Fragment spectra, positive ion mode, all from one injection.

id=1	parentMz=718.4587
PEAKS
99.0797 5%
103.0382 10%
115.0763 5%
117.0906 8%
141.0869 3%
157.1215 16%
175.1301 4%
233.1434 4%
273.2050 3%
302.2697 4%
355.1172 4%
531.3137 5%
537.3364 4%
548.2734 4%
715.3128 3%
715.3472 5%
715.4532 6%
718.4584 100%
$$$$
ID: Small ions: 115.0763 C6H11O2+, 103.0382 C4H7O3+. Retention time: 290 s.

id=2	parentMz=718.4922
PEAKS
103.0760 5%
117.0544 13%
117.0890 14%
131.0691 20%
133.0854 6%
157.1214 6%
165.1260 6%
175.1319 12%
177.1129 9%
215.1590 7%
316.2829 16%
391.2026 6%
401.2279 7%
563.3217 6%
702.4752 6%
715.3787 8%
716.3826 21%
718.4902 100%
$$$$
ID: Small ions: 117.0544 C5H9O3+, 103.0760 C5H11O2+. Retention time: 303 s.

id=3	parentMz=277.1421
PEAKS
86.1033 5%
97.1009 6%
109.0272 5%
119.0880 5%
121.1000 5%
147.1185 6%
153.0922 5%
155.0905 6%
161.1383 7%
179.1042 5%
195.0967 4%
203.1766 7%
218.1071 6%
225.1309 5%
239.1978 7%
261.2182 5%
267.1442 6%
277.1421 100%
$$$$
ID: Ion formula probably C14H22NaO4+. Another ion of the same compound would help confirm this. Retention time: 308 s.

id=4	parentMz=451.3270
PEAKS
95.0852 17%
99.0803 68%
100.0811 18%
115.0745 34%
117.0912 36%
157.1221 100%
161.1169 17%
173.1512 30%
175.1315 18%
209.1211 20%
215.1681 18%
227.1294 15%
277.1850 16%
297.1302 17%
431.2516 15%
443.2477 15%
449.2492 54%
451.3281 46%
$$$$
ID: Small ions: 95.0852 C7H11+. Retention time: 309 s.

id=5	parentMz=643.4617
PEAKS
99.0824 30%
115.0751 20% "C6H11O2+"
117.0910 59% "C6H13O2+"
131.0716 13%
157.1222 45% "C9H17O2+"
175.0967 18% "C8H15O4+"
175.1334 100% "C9H19O3+"
233.1705 24%
239.1492 14% "C10H23O6+"
291.2174 21% "C15H31O5+"
333.2032 17% "C20H29O4+"
411.2943 14% "C20H43O8+"
607.3750 14%
627.4264 21% "C31H63O12+"
640.3483 17%
641.3168 29%
641.3713 43%
643.4660 46% "C32H67O12+ (precursor)"
$$$$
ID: Ion formula probably C32H67O12+. Retention time: 315 s.

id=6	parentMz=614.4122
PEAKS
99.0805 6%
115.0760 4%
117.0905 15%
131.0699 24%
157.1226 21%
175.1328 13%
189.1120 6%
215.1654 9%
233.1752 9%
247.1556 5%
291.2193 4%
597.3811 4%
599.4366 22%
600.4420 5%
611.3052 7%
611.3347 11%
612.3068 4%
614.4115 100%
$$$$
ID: Small ions: 115.0760 C6H11O2+. Retention time: 318 s.

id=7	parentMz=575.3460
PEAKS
157.1244 15%
171.1019 18% "C9H15O3+"
189.1118 22% "C9H17O4+"
227.1298 100%
228.1334 24%
229.1418 22% "C12H21O4+"
245.1387 63% "C12H21O5+"
246.1474 15%
293.2104 24% "C18H29O3+"
369.2284 23% "C20H33O6+"
387.2456 24%
399.2400 59% "C21H35O7+"
415.2330 29% "C21H35O8+"
455.2651 17% "C24H39O8+"
537.3425 29%
555.3580 30%
557.3329 26% "C29H49O10+"
573.3069 20%
$$$$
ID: Ion formula probably C29H51O11+. Another ion of the same compound would help confirm this. Retention time: 325 s.

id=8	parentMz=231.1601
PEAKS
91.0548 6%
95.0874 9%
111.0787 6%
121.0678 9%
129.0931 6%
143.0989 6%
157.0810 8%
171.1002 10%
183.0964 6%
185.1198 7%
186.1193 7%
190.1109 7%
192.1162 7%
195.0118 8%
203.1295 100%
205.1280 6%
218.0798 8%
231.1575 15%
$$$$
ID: Composition C12H23O4+; not identified further. This scan alone may not settle the call. Retention time: 325 s.

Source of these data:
Organism listed for the study: Homo sapiens
Instrument: maXis
Preparation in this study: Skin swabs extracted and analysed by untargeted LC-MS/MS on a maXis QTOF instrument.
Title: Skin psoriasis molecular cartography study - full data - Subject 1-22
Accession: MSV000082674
